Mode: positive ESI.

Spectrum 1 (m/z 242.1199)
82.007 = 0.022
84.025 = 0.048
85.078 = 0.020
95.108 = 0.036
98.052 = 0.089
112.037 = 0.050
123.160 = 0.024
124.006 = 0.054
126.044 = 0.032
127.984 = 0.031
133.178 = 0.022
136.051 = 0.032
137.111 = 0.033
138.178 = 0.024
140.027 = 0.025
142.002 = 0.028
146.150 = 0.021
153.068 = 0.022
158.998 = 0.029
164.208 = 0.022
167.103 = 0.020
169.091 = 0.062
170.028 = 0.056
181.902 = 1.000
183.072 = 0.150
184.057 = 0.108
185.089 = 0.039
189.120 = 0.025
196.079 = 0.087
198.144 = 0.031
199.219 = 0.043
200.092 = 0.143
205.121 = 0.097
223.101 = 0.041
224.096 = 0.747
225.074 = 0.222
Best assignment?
Ion formula probably C12H20NO2S+. A better scan would help confirm this. Much of the strong signal is not assigned to this ion. Elutes at 31.5 min.

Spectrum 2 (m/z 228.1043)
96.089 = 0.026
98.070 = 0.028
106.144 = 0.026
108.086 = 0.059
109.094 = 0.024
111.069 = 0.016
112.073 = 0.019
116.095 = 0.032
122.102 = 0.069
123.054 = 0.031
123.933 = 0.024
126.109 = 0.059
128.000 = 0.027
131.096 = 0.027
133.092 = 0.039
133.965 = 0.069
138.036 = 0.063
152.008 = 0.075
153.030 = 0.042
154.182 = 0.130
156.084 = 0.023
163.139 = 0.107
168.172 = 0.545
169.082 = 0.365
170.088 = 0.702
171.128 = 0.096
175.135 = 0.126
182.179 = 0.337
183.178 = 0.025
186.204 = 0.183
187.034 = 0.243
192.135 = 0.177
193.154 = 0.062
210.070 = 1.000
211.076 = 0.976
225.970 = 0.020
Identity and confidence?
Ion formula probably C11H18NO2S+. Much of the strong signal is not assigned to this ion. Elutes at 31.5 min.

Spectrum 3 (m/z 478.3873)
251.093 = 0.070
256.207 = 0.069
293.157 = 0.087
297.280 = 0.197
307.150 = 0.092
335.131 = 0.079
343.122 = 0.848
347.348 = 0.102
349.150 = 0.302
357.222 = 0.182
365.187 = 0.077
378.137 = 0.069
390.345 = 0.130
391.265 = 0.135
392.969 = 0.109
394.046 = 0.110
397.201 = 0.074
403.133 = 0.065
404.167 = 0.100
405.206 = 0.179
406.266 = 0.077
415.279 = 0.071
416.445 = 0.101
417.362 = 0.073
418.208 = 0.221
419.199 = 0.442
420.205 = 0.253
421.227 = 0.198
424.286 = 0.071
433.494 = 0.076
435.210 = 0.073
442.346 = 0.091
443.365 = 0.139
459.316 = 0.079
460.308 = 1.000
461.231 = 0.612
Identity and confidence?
Ion formula probably C29H52NO4+. Much of the strong signal is not assigned to this ion. Elutes at 31.6 min.

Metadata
Organism: Homo sapiens
Acquired on: LTQ Velos ETD
Clinical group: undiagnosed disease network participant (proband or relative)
Method: LC-MS/MS lipidomics, positive mode
Material: blood plasma
Project: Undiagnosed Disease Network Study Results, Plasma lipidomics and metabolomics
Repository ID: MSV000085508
